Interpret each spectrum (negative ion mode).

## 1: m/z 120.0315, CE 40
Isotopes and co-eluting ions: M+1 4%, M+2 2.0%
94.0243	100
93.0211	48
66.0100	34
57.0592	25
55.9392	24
Likely formula C4H3N5 ([M-H]-, ion C4H2N5-). Some main peaks are unassigned, so the spectrum may be mixed. Eluted at 112 s.

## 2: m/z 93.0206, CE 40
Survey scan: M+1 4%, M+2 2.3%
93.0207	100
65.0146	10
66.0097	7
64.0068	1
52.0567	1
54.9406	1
Likely formula C3H2N4 ([M-H]-, ion C3HN4-). Eluted at 111 s.

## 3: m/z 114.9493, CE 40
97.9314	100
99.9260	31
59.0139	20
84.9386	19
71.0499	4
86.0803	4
Reads as inorganic or metal-containing ion. Estimated probability 0.80. The spectrum may be mixed. Eluted at 113 s.

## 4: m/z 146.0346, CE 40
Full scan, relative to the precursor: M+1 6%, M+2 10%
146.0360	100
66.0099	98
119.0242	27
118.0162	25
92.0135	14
Best ion formula, uncertain: C7H4N3O-. Estimated probability 0.68. Eluted at 106 s.

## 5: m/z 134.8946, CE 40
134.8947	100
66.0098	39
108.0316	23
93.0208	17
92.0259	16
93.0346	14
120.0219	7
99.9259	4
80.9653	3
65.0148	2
Unknown. The spectrum may be mixed. Eluted at 107 s.

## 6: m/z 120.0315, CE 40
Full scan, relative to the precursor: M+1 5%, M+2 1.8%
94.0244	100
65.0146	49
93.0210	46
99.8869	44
Likely formula C4H3N5 ([M-H]-, ion C4H2N5-). Some main peaks are unassigned, so the spectrum may be mixed. Eluted at 104 s.

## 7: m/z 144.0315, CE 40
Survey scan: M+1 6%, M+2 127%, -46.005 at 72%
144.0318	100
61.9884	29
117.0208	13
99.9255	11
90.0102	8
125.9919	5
Best ion formula, uncertain: C6H2N5-. Eluted at 107 s.

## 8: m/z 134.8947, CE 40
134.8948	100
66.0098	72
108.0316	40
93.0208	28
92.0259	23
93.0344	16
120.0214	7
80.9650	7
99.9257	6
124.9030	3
No confident match or formula. The spectrum may be mixed. Eluted at 113 s.

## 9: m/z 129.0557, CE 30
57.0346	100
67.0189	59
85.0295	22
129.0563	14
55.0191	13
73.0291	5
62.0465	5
Composition C6H9O3-; not identified further. A better scan would help confirm this. Estimated probability 0.98. The spectrum may be mixed. Eluted at 107 s.
Peak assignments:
m/z 55.0191 C3H3O- loss of C3H6O2
m/z 57.0346 C3H5O- loss of C3H4O2
m/z 67.0189 C4H3O- loss of C2H6O2
m/z 73.0291 C3H5O2- loss of C3H4O
m/z 85.0295 C4H5O2- loss of C2H4O
m/z 129.0563 C6H9O3- precursor

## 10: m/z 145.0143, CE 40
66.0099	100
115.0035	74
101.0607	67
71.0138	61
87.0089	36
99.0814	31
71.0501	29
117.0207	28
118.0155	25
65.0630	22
Best ion formula, uncertain: C5H5O5-. The spectrum may be mixed. Eluted at 110 s.

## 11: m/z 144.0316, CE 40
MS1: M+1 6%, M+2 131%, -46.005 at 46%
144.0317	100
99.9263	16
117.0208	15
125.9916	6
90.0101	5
Best ion formula, uncertain: C6H2N5-. Eluted at 113 s.

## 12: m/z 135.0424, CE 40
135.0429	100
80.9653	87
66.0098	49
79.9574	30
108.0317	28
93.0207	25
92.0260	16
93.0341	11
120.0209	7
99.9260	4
Likely formula C4H4N6 ([M-H]-, ion C4H3N6-). The spectrum may be mixed. Eluted at 112 s.

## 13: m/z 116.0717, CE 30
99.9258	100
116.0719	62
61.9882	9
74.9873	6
Best ion formula, uncertain: C5H10NO2-. The spectrum may be mixed. Eluted at 110 s.

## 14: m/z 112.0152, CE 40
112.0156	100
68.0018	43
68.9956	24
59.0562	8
Best ion formula, uncertain: C3H2N3O2-. Estimated probability 0.55. The spectrum may be mixed. Eluted at 110 s.
Structure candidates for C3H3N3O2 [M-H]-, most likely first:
0.15 2-amino-1H-imidazole-4,5-dione, NC1=NC(=O)C(=O)N1
0.85 not listed
Peak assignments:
m/z 68.0018 C2N2O-•
m/z 112.0156 C3H2N3O2- precursor

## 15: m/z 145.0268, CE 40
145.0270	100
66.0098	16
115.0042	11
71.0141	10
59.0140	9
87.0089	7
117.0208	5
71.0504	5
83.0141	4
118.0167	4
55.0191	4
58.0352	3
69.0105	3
Likely formula C5H2N6 ([M-H]-, ion C5HN6-). The spectrum may be mixed. Eluted at 105 s.

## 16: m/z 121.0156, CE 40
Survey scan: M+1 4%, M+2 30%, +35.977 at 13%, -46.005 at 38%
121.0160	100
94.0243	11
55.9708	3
Best ion formula, uncertain: C4HN4O-. A better scan would help confirm this. Eluted at 113 s.

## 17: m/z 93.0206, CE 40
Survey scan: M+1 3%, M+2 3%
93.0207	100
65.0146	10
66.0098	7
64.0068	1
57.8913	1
Likely formula C3H2N4 ([M-H]-, ion C3HN4-). Eluted at 106 s.

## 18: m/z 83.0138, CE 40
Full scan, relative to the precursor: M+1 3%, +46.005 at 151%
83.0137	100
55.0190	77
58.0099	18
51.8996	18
Likely formula C4H4O2 ([M-H]-, ion C4H3O2-). Estimated probability 0.89. Eluted at 105 s.
Structure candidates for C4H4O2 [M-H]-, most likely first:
0.09 Penitricin D, C=C1C(=O)C1O
0.07 2(5H)-Furanone, O=C1C=CCO1
0.04 2-methylideneoxetan-3-one, C=C1OCC1=O
0.04 Diketene, C=C1CC(=O)O1
0.76 not listed
Peak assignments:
m/z 55.0190 C3H3O- loss of CO
m/z 83.0137 C4H3O2- precursor

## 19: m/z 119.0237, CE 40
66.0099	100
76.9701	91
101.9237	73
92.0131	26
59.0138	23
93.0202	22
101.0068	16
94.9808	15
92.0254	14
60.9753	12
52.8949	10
By mass alone: 59.0138 C2H3O2-. The spectrum may be mixed. Eluted at 110 s.

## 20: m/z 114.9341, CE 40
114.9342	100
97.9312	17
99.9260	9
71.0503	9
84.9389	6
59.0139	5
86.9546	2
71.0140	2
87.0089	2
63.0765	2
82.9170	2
Unassigned. Eluted at 110 s.

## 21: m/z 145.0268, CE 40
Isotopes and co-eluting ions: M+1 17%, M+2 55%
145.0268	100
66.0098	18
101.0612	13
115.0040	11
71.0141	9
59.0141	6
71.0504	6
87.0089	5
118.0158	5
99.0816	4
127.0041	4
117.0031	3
Likely formula C5H2N6 ([M-H]-, ion C5HN6-). Eluted at 111 s.

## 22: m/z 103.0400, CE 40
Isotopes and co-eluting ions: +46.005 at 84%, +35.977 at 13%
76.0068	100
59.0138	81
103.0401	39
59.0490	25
Composition C4H7O3-; not identified further. Eluted at 108 s.

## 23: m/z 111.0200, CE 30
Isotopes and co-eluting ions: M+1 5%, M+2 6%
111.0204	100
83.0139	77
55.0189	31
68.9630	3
Likely formula C4H4N2O2 ([M-H]-, ion C4H3N2O2-). Eluted at 108 s.

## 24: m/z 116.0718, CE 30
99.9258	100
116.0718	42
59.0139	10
Composition C5H10NO2-; not identified further. Some main peaks are unassigned, so the spectrum may be mixed. Eluted at 115 s.

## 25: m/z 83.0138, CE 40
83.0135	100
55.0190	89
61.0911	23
Best ion formula, uncertain: C4H3O2-. Possibly formed in the source. Estimated probability 0.90. The spectrum may be mixed. Eluted at 114 s.
Peak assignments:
m/z 55.0190 C3H3O- loss of CO
m/z 83.0135 C4H3O2- precursor

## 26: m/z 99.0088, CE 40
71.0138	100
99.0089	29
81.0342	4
Likely formula C4H4O3 ([M-H]-, ion C4H3O3-). Estimated probability 0.86. The spectrum may be mixed. Eluted at 114 s.
Peak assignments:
m/z 71.0138 C3H3O2- loss of CO
m/z 99.0089 C4H3O3- precursor

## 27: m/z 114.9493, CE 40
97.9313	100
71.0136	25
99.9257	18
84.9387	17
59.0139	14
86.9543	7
Reads as inorganic or metal-containing ion. Estimated probability 0.80. The spectrum may be mixed. Eluted at 107 s.

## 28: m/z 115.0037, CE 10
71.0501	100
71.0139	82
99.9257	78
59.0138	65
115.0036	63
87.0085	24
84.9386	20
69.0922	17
Composition C4H3O4-; not identified further. A better scan would help confirm this. The spectrum may be mixed. Eluted at 109 s.

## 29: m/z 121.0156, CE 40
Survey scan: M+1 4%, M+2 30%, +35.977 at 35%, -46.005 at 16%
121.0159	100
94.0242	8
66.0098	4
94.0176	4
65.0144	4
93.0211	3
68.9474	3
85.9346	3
Best ion formula, uncertain: C4HN4O-. Eluted at 108 s.

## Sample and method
MS platform: Thermo Orbitrap Exploris 120
Sample: run type: pooled QC; chromatography: HILIC; Premier ZHILIC column (2.1 × 100 mm, 1.7 μm); material: Colon
Title: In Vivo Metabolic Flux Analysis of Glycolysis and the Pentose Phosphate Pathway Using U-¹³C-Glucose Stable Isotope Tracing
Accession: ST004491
